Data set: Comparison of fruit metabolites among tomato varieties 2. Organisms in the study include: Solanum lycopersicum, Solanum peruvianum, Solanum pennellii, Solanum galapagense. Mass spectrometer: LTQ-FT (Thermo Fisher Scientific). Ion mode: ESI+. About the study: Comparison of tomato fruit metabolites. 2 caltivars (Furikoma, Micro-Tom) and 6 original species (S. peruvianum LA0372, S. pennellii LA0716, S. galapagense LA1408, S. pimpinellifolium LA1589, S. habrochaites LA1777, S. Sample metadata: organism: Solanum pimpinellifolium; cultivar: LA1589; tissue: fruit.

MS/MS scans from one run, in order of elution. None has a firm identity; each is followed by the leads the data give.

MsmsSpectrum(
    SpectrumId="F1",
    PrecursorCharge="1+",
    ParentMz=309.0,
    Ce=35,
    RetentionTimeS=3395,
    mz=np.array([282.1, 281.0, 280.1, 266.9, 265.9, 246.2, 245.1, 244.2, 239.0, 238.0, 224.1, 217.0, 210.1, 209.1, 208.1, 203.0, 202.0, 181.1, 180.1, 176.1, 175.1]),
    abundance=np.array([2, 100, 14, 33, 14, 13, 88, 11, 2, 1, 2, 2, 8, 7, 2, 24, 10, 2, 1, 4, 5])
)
Reads as siloxane background ion. A better scan would help confirm this. Confidence 0.93.

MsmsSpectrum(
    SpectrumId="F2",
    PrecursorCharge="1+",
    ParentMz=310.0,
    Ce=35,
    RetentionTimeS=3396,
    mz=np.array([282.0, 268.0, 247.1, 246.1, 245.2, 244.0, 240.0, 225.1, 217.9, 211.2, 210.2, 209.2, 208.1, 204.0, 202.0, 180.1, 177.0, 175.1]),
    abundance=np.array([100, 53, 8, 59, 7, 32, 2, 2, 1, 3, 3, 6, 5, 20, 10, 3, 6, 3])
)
Reads as inorganic or metal-containing ion. A better scan would help confirm this. Confidence 0.78.

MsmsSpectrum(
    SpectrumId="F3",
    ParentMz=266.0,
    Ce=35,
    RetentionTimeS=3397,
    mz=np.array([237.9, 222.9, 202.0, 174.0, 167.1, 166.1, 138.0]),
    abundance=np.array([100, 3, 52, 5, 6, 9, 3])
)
Reads as inorganic or metal-containing ion. A better scan would help confirm this. Confidence 0.78.

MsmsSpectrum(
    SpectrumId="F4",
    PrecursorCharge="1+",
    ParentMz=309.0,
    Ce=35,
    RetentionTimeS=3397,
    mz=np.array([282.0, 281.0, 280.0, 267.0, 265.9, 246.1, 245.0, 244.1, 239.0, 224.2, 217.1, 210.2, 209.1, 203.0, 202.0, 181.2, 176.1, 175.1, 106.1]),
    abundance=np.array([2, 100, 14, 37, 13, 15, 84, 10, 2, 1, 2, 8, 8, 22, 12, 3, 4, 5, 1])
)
Reads as siloxane background ion. A better scan would help confirm this. Confidence 0.93.

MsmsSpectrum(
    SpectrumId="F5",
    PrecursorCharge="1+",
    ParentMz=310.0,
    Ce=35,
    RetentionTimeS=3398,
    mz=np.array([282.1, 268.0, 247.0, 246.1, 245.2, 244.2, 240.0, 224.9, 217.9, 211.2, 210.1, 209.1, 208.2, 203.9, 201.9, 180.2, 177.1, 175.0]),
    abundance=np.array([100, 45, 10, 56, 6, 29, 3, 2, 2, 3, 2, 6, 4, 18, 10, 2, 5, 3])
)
Reads as inorganic or metal-containing ion. A better scan would help confirm this. Confidence 0.78.

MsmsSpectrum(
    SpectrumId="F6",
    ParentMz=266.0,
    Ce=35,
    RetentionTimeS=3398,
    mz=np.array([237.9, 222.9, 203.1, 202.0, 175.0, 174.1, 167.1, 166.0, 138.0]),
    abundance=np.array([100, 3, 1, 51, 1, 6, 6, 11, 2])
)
Reads as inorganic or metal-containing ion. A better scan would help confirm this. Confidence 0.78.

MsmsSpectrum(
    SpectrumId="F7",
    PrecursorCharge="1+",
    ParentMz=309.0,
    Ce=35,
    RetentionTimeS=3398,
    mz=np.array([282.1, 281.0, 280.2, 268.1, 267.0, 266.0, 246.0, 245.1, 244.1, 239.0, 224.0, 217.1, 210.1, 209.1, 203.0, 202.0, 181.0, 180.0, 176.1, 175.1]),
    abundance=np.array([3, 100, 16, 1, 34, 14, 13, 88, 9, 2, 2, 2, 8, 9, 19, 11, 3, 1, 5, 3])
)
Reads as siloxane background ion. A better scan would help confirm this. Confidence 0.93.

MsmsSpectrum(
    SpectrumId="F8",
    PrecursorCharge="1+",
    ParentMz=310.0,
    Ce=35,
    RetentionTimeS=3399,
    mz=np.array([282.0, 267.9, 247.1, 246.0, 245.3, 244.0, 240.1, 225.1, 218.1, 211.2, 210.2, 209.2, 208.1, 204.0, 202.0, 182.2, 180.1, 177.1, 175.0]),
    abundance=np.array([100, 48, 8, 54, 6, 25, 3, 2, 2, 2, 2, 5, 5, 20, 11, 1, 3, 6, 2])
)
Reads as inorganic or metal-containing ion. A better scan would help confirm this. Confidence 0.78.

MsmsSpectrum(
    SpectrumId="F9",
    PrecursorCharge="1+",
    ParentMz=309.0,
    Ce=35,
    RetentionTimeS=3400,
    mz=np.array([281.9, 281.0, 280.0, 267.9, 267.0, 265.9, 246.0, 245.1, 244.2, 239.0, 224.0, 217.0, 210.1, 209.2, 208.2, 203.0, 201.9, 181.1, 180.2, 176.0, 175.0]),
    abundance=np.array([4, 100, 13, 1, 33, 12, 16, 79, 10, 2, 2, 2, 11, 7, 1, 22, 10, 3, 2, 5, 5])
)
Reads as siloxane background ion. A better scan would help confirm this. Confidence 0.93.

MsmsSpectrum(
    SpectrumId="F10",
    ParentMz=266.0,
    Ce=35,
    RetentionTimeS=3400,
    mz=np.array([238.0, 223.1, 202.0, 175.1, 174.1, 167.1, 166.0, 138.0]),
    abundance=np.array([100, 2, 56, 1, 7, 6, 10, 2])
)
Reads as inorganic or metal-containing ion. A better scan would help confirm this. Confidence 0.78.

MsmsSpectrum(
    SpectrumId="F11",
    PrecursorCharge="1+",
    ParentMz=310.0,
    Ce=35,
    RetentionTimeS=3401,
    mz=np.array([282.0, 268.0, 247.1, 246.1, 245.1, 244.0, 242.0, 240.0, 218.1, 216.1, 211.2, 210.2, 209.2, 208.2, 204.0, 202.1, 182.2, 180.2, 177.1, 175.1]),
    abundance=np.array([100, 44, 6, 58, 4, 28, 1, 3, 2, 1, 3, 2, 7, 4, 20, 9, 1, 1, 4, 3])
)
Reads as inorganic or metal-containing ion. A better scan would help confirm this. Confidence 0.78.

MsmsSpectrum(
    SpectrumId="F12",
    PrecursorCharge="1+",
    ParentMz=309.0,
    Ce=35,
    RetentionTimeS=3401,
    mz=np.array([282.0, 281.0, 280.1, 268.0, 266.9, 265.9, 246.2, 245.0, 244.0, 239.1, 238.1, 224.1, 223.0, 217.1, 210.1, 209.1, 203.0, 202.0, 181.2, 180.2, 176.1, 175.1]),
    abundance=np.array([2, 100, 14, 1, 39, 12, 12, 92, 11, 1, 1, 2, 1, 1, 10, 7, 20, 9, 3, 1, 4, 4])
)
Reads as siloxane background ion. A better scan would help confirm this. Confidence 0.93.

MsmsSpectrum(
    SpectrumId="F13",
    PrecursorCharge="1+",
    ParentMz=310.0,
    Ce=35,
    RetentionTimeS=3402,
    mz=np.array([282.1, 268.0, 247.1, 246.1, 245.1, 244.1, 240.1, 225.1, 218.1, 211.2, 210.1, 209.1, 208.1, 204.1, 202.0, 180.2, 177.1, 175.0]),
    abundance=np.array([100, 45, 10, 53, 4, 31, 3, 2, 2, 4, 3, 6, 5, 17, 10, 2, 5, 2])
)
Reads as inorganic or metal-containing ion. A better scan would help confirm this. Confidence 0.78.

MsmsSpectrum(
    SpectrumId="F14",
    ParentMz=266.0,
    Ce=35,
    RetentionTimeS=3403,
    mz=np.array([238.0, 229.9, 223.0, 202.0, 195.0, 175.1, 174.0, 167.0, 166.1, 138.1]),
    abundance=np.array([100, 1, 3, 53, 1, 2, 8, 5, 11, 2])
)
Reads as inorganic or metal-containing ion. A better scan would help confirm this. Confidence 0.78.

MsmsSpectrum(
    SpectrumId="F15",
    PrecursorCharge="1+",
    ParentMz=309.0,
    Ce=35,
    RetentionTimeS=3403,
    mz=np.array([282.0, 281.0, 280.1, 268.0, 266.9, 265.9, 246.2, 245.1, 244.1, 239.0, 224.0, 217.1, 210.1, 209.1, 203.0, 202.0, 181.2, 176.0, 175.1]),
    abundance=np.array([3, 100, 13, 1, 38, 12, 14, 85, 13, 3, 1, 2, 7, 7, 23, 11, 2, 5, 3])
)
Reads as siloxane background ion. A better scan would help confirm this. Confidence 0.93.

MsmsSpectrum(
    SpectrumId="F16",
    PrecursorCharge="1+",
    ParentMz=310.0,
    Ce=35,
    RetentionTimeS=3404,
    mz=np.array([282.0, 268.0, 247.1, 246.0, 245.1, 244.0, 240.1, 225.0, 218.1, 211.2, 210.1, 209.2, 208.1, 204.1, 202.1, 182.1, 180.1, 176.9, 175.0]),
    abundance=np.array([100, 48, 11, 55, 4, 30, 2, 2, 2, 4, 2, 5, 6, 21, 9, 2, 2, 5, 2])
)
Reads as inorganic or metal-containing ion. A better scan would help confirm this. Confidence 0.78.

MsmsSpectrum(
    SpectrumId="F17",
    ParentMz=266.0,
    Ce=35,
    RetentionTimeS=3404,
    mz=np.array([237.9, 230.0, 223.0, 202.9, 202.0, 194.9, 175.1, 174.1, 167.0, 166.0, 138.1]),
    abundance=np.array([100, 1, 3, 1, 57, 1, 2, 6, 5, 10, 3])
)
Reads as inorganic or metal-containing ion. Confidence 0.80.

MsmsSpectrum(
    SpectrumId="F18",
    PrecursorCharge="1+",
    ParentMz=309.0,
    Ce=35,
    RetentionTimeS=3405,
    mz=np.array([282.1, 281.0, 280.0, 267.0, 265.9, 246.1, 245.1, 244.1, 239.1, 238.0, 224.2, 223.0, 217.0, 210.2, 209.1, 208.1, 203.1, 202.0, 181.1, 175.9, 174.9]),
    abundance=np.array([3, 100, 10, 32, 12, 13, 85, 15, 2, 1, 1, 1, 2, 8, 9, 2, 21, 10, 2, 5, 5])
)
Reads as siloxane background ion. A better scan would help confirm this. Confidence 0.93.

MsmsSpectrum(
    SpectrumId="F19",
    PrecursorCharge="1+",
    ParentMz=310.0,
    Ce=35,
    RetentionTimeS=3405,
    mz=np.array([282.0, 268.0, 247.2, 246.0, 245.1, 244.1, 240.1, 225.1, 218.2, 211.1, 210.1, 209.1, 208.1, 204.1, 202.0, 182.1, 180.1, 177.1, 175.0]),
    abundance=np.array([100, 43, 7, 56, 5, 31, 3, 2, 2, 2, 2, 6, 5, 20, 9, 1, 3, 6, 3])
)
Reads as inorganic or metal-containing ion. A better scan would help confirm this. Confidence 0.78.

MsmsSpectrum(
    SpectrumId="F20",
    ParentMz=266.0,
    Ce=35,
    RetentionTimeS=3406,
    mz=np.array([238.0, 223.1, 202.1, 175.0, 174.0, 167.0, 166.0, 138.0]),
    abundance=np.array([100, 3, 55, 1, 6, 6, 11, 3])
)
Reads as inorganic or metal-containing ion. A better scan would help confirm this. Confidence 0.78.

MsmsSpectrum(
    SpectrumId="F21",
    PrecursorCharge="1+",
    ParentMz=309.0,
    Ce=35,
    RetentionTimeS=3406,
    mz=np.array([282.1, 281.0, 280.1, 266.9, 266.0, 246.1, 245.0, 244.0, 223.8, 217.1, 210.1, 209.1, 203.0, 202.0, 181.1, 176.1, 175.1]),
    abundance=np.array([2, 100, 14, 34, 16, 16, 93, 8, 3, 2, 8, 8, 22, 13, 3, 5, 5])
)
Reads as siloxane background ion. A better scan would help confirm this. Confidence 0.93.

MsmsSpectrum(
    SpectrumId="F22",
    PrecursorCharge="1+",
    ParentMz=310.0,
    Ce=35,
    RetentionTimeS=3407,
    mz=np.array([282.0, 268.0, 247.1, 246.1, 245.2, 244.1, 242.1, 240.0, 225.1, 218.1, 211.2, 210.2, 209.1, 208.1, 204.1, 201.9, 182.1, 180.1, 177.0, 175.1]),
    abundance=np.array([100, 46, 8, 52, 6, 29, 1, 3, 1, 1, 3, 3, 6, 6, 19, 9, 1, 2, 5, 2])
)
Reads as inorganic or metal-containing ion. A better scan would help confirm this. Confidence 0.78.
